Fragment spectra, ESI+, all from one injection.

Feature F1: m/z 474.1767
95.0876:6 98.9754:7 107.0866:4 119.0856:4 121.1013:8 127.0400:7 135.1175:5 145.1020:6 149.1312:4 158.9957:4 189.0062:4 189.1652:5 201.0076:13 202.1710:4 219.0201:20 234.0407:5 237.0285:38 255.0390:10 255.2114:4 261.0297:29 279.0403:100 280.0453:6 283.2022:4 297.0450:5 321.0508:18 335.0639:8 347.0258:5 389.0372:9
Low-mass fragments fit 145.1020 C11H13+, 127.0400 C6H7O3+, 121.1013 C9H13+. RT = 4.7 min

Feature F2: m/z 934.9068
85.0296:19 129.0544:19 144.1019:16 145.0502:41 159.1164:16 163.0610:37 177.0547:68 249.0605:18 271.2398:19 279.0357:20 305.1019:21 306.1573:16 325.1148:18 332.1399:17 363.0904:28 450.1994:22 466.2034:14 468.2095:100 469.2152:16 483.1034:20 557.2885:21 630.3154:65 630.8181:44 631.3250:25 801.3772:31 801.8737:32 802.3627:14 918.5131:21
Low-mass fragments fit 159.1164 C12H15+, 85.0296 C4H5O2+. RT = 5.2 min

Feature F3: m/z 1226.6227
84.0808:3 129.0539:3 144.1031:3 147.0647:3 271.2421:2 306.1556:3[C13H24NO7+] 450.1997:11[C19H32NO11+] 451.2047:2 466.1921:6[C19H32NO12+] 468.2090:81[C19H34NO12+] 469.2118:17 470.2136:4 614.2630:2 756.4584:2 1226.6184:100[C57H96NO27+ precursor]
Ion formula probably C57H96NO27+. Another ion of the same compound would help confirm this. RT = 4.6 min

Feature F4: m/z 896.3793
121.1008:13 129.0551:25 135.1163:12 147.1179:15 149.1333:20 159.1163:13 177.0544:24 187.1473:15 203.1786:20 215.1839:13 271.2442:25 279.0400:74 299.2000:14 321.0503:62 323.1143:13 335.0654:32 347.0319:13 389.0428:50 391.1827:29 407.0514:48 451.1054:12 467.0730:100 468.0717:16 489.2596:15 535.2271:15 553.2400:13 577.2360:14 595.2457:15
Low-mass fragments fit 149.1333 C11H17+, 147.1179 C11H15+, 135.1163 C10H15+, 121.1008 C9H13+. RT = 5.3 min

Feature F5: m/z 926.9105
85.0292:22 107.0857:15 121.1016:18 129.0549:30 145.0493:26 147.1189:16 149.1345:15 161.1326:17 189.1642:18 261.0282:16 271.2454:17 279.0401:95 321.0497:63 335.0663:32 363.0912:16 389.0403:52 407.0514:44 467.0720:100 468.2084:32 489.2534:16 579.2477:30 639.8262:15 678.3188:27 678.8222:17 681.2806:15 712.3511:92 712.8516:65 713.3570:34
Low-mass fragments fit 161.1326 C12H17+, 121.1016 C9H13+, 107.0857 C8H11+, 85.0292 C4H5O2+. RT = 5.4 min

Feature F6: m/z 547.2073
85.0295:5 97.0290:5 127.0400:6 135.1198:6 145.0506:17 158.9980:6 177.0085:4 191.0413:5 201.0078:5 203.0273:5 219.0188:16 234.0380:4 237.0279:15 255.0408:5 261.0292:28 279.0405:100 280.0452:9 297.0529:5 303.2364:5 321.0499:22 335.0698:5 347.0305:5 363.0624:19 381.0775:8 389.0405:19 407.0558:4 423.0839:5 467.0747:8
Low-mass fragments fit 127.0400 C6H7O3+, 97.0290 C5H5O2+. RT = 4.9 min

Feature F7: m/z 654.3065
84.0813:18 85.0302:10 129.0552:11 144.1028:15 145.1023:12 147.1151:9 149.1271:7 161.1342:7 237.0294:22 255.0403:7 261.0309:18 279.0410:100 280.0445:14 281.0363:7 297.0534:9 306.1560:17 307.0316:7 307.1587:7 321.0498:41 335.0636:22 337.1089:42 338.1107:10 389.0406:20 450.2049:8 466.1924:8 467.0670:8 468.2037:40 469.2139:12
Low-mass fragments fit 145.1023 C11H13+, 144.1028 C7H14NO2+, 129.0552 C6H9O3+, 84.0813 C5H10N+. RT = 5.5 min

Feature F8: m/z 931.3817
121.1012:3[C9H13+] 127.0395:2[C6H7O3+] 145.0484:2[C4H10NaO4+] 189.1637:2[C14H21+] 205.1947:2[C15H25+] 301.2179:2[C20H29O2+] 321.0432:2[C9H14NaO11+] 389.0990:2 405.1054:13[C16H21O12+] 406.1068:4 407.1133:10 408.1187:3 433.0958:2[C15H22NaO13+] 446.2649:2 449.0932:18 450.0963:5 451.1065:41 452.1124:8 467.0743:5 503.2648:2 521.2778:4[C28H41O9+] 725.3486:3 769.3263:11[C35H54NaO17+] 770.3339:5 887.3904:8[C40H64NaO20+ (CO2 lost)] 888.3317:2 888.3845:5 931.3797:100[C41H64NaO22+ precursor]
Ion formula probably C41H64NaO22+. RT = 4.7 min

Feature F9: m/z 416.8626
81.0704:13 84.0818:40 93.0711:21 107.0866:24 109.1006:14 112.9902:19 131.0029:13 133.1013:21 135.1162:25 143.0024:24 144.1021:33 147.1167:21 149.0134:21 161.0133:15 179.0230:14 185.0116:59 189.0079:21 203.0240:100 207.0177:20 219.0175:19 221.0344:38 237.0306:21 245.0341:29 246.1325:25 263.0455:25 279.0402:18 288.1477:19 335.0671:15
Low-mass fragments fit 147.1167 C11H15+, 133.1013 C10H13+, 109.1006 C8H13+, 107.0866 C8H11+, 93.0711 C7H9+, 84.0818 C5H10N+, 81.0704 C6H9+. RT = 4.8 min

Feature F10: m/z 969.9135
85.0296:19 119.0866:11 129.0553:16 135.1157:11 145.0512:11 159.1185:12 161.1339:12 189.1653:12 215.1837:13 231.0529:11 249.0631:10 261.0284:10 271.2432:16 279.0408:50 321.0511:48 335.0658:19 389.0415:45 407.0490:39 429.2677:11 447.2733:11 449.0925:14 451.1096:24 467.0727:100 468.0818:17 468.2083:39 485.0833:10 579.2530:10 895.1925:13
Low-mass fragments fit 161.1339 C12H17+, 129.0553 C6H9O3+, 119.0866 C9H11+, 85.0296 C4H5O2+. RT = 5.5 min

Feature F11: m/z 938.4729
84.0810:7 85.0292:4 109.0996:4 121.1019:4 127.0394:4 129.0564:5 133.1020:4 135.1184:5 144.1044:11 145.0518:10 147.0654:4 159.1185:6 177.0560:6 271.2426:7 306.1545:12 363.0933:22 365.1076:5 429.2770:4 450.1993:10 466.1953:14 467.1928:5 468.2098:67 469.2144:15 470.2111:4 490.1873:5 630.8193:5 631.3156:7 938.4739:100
Low-mass fragments fit 133.1020 C10H13+, 121.1019 C9H13+, 85.0292 C4H5O2+, 84.0810 C5H10N+. RT = 5.2 min

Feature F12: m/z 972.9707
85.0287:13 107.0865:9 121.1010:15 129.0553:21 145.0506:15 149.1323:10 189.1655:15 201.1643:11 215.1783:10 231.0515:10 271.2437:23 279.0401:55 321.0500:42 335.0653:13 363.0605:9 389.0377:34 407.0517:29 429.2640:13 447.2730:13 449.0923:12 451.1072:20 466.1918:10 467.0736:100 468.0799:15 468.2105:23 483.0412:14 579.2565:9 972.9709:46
Low-mass fragments fit 149.1323 C11H17+, 129.0553 C6H9O3+, 121.1010 C9H13+, 107.0865 C8H11+, 85.0287 C4H5O2+. RT = 5.5 min

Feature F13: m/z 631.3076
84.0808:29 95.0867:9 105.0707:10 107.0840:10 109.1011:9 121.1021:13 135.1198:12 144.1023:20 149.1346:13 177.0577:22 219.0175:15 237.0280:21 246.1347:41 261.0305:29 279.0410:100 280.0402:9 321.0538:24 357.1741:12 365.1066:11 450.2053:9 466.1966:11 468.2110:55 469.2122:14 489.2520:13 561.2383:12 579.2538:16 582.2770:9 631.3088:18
Low-mass fragments fit 121.1021 C9H13+, 109.1011 C8H13+, 105.0707 C8H9+, 95.0867 C7H11+, 84.0808 C5H10N+. RT = 5.2 min

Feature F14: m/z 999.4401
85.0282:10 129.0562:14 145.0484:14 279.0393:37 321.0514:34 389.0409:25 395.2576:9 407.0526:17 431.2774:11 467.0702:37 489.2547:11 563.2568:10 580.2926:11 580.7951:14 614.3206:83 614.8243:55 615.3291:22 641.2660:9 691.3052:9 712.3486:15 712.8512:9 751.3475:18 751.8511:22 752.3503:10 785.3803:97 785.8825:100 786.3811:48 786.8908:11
Low-mass fragments fit 85.0282 C4H5O2+. RT = 5.5 min

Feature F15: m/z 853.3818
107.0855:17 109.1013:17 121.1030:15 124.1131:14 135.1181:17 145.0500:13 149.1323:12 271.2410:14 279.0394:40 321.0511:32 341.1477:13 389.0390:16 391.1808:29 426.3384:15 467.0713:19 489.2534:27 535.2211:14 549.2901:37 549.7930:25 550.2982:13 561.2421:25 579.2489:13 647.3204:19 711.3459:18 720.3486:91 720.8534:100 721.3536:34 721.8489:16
Low-mass fragments fit 149.1323 C11H17+, 135.1181 C10H15+, 124.1131 C8H14N+, 109.1013 C8H13+, 107.0855 C8H11+. RT = 5.3 min

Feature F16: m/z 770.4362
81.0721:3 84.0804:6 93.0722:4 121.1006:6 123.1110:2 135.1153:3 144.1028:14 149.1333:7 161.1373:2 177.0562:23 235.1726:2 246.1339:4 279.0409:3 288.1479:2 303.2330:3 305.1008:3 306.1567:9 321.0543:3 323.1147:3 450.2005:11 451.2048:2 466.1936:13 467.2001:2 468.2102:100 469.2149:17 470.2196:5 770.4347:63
Low-mass fragments fit 149.1333 C11H17+, 144.1028 C7H14NO2+, 121.1006 C9H13+, 84.0804 C5H10N+. RT = 5.3 min

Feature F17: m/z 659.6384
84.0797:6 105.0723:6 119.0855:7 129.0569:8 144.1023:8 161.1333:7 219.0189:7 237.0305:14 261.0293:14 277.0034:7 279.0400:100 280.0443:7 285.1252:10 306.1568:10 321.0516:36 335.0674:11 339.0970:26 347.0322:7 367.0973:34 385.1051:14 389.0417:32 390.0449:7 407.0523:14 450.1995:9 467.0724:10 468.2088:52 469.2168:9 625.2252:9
Low-mass fragments fit 161.1333 C12H17+, 119.0855 C9H11+. RT = 5.3 min

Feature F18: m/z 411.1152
81.0333:10[C5H5O+] 85.0300:35 87.0075:26[C3H3O3+] 97.0283:13[C5H5O2+] 105.0187:45[C3H5O4+] 109.0285:27[C6H5O2+] 115.0415:6 127.0392:100[C6H7O3+] 128.0434:6 129.0176:9 145.0510:43 147.0306:7 159.0296:22[C6H7O5+] 171.0315:12 189.0387:22 231.0512:34[C9H11O7+] 249.0604:7[C9H13O8+]
Ion formula probably C15H23O13+. RT = 5.0 min.
Chance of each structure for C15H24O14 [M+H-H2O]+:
- 0.11 O=C(O)CC(=O)OCC1OC(OC2C(CO)OC(O)C(O)C2O)C(O)C(O)C1O (in silico)
- 0.06 O=C(O)CC(=O)OCC1OC(OCC2OC(O)C(O)C(O)C2O)C(O)C(O)C1O (in silico)
- 0.83 other

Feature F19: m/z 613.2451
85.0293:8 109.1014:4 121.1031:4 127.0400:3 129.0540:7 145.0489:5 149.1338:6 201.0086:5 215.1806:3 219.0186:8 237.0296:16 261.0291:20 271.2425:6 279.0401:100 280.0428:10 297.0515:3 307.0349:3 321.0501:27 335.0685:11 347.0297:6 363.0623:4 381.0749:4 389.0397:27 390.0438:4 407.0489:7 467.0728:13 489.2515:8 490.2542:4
Low-mass fragments fit 149.1338 C11H17+, 85.0293 C4H5O2+. RT = 4.8 min

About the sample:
Source given for the study: food metagenome
Instrument: maXis
Run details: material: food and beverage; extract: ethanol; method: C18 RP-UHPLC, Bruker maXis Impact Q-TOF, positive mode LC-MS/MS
Dataset: Global Foodomics dataset 3500
Keywords: food
